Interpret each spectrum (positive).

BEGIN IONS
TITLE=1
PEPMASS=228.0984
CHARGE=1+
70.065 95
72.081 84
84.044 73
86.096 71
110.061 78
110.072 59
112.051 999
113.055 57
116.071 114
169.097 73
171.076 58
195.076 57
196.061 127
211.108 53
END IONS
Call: [M+H]+ of C9H13N3O4; best candidate, uncertain: Deoxycytidine, N=c1ccn(C2CC(O)C(CO)O2)c(O)n1. Retention time: 0.4 min.
Candidates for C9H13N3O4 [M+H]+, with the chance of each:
- Deoxycytidine, N=c1ccn(C2CC(O)C(CO)O2)c(O)n1 (66%)
- Pentopyranine-C, N=c1ccn(C2OCC(O)CC2O)c(O)n1 (4%)
- O=c1nccc(NC2CC(O)C(CO)O2)[nH]1 (3%)
- other (27%)
Assigned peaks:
- 70.065 C4H8N+
- 72.081 C4H10N+
- 84.044 C4H6NO+
- 86.096 C5H12N+
- 112.051 C4H6N3O+
- 116.071 C5H10NO2+
- 169.097 C8H13N2O2+ loss of CHNO2
- 171.076 C7H11N2O3+ loss of C2H3NO

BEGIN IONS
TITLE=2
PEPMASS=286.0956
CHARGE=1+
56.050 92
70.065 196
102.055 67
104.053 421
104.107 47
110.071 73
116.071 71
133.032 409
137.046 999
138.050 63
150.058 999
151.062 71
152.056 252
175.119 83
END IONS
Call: Small ions: 116.071 C5H10NO2+, 102.055 C4H8NO2+, 70.065 C4H8N+, 56.050 C3H6N+. Formula: undetermined. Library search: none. Retention time: 0.4 min.

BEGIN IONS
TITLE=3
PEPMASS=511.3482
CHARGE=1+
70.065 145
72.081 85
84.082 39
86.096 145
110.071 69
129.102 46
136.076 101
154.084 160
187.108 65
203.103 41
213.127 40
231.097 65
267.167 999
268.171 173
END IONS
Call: Tentatively Leucylleucine, CC(C)CC(N)C(=O)NC(CC(C)C)C(=O)O or a related isomer (C12H24N2O3, [2M+Na]+). This ion alone may not settle the call. Retention time: 1.6 min.
Assigned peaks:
- 70.065 C4H8N+
- 72.081 C4H10N+
- 86.096 C5H12N+
- 110.071 C5H8N3+
- 129.102 C6H13N2O+
- 136.076 C8H10NO+
- 154.084 C6H13NNaO2+
- 187.108 C8H15N2O3+
- 203.103 C8H15N2O4+
- 213.127 C15H17O+
- 231.097 C9H15N2O5+

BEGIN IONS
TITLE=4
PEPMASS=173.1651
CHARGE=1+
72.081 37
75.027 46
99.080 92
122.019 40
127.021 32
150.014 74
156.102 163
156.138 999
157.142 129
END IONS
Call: Likely formula C9H20N2O ([M+H]+, ion C9H21N2O+). Retention time: 1.5 min.
Candidates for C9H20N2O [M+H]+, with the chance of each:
- N-(3-aminopropyl)hexanamide, CCCCCC(=O)NCCCN (in silico) (13%)
- N-(3-aminopropyl)-2,3-dimethylbutanamide, CC(C)C(C)C(=O)NCCCN (5%)
- N-(3-aminopropyl)-3-methylpentanamide, CCC(C)CC(=O)NCCCN (3%)
- other (79%)
Assigned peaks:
- 99.080 C6H11O+ loss of C3H10N2
- 156.138 C9H18NO+ loss of NH3

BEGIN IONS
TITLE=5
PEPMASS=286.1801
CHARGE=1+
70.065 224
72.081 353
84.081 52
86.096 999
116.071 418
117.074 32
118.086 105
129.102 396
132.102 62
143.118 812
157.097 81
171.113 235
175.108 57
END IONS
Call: Small ions: 116.071 C5H10NO2+, 86.096 C5H12N+, 84.081 C5H10N+, 72.081 C4H10N+, 70.065 C4H8N+. Formula: undetermined. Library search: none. Retention time: 1.8 min.

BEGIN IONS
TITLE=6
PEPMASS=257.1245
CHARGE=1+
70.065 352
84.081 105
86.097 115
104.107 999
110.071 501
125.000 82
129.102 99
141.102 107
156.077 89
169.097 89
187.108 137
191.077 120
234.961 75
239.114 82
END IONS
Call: Likely formula C10H16N4O4 ([M+H]+, ion C10H17N4O4+). Likely class: Carboxylic acids and derivatives. Retention time: 0.3 min.
Candidates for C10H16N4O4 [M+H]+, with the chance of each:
- Histidylthreonine, CC(O)C(NC(=O)C(N)Cc1c[nH]cn1)C(=O)O (44%)
- other (56%)
Assigned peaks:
- 70.065 C4H8N+
- 84.081 C5H10N+
- 86.097 C5H12N+
- 104.107 C5H14NO+
- 110.071 C5H8N3+
- 129.102 C6H13N2O+
- 141.102 C7H13N2O+
- 156.077 C6H10N3O2+
- 169.097 C8H13N2O2+ loss of C2H4N2O2
- 187.108 C8H15N2O3+ loss of C2H2N2O
- 191.077 C5H11N4O4+ loss of C5H6
- 239.114 C10H15N4O3+ loss of H2O

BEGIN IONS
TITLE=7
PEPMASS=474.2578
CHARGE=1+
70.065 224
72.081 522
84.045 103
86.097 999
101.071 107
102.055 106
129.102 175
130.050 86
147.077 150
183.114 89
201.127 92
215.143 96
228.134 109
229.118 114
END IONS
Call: Likely formula C20H35N5O8 ([M+H]+, ion C20H36N5O8+). A better scan would help confirm this. Retention time: 1.5 min.
Assigned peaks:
- 70.065 C4H8N+
- 72.081 C4H10N+
- 84.045 C4H6NO+
- 86.097 C5H12N+
- 101.071 C4H9N2O+
- 102.055 C4H8NO2+
- 129.102 C6H13N2O+
- 130.050 C5H8NO3+
- 147.077 C5H11N2O3+
- 183.114 C9H15N2O2+
- 201.127 C14H17O+
- 215.143 C15H19O+
- 228.134 C10H18N3O3+
- 229.118 C10H17N2O4+

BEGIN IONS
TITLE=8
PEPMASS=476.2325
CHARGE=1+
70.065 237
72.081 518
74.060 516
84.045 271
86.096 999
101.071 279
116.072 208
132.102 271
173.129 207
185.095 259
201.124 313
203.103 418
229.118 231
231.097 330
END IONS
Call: Tentative composition C19H34N5O9+. Retention time: 1.2 min.
Assigned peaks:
- 70.065 C4H8N+
- 72.081 C4H10N+
- 74.060 C3H8NO+
- 84.045 C4H6NO+
- 86.096 C5H12N+
- 101.071 C4H9N2O+
- 132.102 C6H14NO2+
- 173.129 C8H17N2O2+
- 201.124 C9H17N2O3+
- 203.103 C8H15N2O4+
- 229.118 C10H17N2O4+
- 231.097 C9H15N2O5+

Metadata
Source: Mus musculus
MS platform: Q-Exactive
Preparation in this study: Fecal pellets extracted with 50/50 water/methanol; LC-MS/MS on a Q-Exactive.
Treatment: room air control
Material: feces
Extract: 50/50 water/methanol
Dose: 6 weeks
Cage: 8
Time: collection 2
Setting: On counter
Medium: high-fat diet
Genotype: LDLR knockout
Latitude and longitude as deposited: 32.84 N, 117.26 W
Data set: Mouse Fecal Metabolites
